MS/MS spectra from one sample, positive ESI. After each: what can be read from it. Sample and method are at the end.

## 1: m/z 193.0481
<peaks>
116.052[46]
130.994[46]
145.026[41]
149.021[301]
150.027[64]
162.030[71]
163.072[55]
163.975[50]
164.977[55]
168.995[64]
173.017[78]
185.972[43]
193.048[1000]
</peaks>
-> Tentative formulas, best first: C10H9O4+, score 0.58. The first would be C10H8O4 as [M+H]+. Assuming C10H9O4+: assigned ions: 149.021 C8H5O3+, 145.026 C9H5O2+. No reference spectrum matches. Retention 158 s.

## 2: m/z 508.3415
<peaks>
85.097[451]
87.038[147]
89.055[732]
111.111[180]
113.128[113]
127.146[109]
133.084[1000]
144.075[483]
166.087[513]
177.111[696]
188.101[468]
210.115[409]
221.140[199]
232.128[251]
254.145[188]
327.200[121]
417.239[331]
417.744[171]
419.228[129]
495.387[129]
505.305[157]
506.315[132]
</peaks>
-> Low-mass fragments fit 144.075 C5H10N3O2+, 127.146 C9H19+. Formula: undetermined. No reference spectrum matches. Retention 286 s.

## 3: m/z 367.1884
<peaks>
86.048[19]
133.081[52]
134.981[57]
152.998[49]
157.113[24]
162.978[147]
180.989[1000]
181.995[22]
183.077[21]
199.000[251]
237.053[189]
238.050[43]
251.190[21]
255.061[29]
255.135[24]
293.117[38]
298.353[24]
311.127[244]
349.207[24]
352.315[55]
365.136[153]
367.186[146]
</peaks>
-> Ion C16H32O7P+, likely [M+H]+ of C16H31O7P; structure open. Confidence 0.89. Retention 297 s.
Annotated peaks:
162.978 C4H4O5P+
180.989 C4H6O6P+
237.053 C8H14O6P+
311.127 C12H24O7P+
367.186 C16H32O7P+ (precursor)
Chance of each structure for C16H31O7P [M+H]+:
0.07 CCCCOC(=O)CC(C(=O)O)P(=O)(OCCCC)OCCCC (in silico)
0.05 CCCCOC(=O)CC(C(=O)OCCCC)P(=O)(OCC)OCC (in silico)
0.88 other

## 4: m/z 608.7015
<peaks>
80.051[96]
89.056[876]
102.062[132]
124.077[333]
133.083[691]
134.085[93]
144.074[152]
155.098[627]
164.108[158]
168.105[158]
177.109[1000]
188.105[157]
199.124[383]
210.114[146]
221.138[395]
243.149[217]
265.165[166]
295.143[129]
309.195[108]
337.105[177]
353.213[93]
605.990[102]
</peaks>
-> Low-mass fragments fit 124.077 C7H10NO+, 80.051 C5H6N+. Formula: undetermined. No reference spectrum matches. Retention 191 s.

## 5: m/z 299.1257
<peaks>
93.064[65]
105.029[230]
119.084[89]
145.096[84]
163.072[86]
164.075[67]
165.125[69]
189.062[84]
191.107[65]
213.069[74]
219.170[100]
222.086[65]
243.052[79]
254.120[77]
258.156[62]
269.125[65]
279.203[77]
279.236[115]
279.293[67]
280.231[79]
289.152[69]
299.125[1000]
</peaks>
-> Ion formula probably C16H20NaO4+. This ion alone may not settle the call. Retention 219 s.

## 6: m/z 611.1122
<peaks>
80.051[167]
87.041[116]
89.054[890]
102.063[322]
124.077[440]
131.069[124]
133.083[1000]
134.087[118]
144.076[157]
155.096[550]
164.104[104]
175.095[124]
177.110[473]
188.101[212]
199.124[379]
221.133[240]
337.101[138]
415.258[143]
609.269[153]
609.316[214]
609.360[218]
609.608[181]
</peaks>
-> Low-mass fragments fit 124.077 C7H10NO+, 80.051 C5H6N+. Formula: undetermined. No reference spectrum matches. Retention 198 s.

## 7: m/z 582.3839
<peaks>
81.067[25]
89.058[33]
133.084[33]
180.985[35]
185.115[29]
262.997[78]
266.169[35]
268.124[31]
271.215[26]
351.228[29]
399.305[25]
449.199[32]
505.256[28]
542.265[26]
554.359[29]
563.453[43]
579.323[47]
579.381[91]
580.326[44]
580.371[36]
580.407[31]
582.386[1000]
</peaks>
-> Low-mass fragments fit 89.058 C4H9O2+. Formula: undetermined. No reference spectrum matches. Retention 323 s.

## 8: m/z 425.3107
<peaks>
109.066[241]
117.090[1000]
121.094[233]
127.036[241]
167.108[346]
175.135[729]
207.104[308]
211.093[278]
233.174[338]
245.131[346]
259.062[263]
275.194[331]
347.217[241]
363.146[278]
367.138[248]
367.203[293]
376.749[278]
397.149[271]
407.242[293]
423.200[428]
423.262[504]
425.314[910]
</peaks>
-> [M+H]+ of C21H44O8; best candidate, uncertain: PPG (7), CC(O)COC(C)COC(C)COC(C)COC(C)COC(C)COC(C)CO. Some main peaks are unassigned, so the spectrum may be mixed. Retention 201 s.

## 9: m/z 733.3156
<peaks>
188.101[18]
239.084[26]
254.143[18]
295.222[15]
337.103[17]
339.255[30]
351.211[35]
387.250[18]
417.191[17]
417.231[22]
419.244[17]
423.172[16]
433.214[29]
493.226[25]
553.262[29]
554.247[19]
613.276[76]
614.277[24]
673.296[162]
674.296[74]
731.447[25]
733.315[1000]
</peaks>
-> Losses from the precursor: C2H4O2 to 673.296. Formula: undetermined. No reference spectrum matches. Retention 255 s.

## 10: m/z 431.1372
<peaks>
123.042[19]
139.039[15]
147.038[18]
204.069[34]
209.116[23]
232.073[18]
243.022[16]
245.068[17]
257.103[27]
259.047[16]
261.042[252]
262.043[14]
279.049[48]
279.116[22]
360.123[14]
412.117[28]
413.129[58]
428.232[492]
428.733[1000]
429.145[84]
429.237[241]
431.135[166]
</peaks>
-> Ion formula probably C20H23N4O5S+. This ion alone may not settle the call. Some main peaks are unassigned, so the spectrum may be mixed. Retention 169 s.

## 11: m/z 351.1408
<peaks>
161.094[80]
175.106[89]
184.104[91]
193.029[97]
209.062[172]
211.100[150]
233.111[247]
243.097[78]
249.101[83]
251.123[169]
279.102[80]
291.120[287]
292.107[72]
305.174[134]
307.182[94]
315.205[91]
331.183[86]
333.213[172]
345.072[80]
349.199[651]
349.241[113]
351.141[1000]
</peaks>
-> Losses from the precursor: C2H4O2 to 291.120, C6H8O6 to 175.106. Formula: undetermined. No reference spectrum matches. Retention 197 s.

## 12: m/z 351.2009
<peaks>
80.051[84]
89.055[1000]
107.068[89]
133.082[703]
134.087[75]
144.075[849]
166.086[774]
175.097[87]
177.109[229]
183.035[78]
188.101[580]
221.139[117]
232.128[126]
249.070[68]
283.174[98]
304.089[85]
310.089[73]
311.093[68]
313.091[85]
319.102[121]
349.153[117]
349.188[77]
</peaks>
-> Low-mass fragments fit 144.075 C5H10N3O2+, 80.051 C5H6N+. Formula: undetermined. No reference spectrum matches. Retention 164 s.

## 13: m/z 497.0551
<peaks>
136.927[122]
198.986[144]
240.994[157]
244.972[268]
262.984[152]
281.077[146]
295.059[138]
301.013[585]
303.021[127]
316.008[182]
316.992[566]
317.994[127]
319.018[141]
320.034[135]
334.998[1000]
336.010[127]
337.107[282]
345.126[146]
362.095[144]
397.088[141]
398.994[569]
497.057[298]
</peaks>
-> Losses from the precursor: C6H10O5 to 334.998, C6H12O6 to 316.992. Formula: undetermined. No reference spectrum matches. Retention 16 s.

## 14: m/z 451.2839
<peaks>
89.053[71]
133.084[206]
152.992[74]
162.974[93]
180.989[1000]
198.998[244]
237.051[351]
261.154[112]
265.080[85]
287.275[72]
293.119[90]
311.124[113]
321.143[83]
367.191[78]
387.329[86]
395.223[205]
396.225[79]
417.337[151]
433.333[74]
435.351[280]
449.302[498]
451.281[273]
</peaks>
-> Ion formula probably C24H44KO5+. This ion alone may not settle the call. Confidence 0.61. Retention 316 s.
Annotated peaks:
180.989 C6H6KO4+
198.998 C6H8KO5+
265.080 C12H18KO4+
287.275 C21H35+
311.124 C14H24KO5+
321.143 C16H26KO4+
451.281 C24H44KO5+ (precursor)

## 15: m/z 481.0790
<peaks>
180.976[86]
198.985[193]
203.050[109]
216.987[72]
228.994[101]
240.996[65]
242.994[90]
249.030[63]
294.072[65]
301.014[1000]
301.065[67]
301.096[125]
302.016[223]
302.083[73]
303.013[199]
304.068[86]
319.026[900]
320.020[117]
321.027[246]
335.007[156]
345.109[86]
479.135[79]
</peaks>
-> Losses from the precursor: C6H10O5 to 319.026, C6H12O6 to 301.014. Formula: undetermined. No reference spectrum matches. Retention 16 s.

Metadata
Acquired on: maXis
Run type: blank
Study: DrugMetabolism
Repository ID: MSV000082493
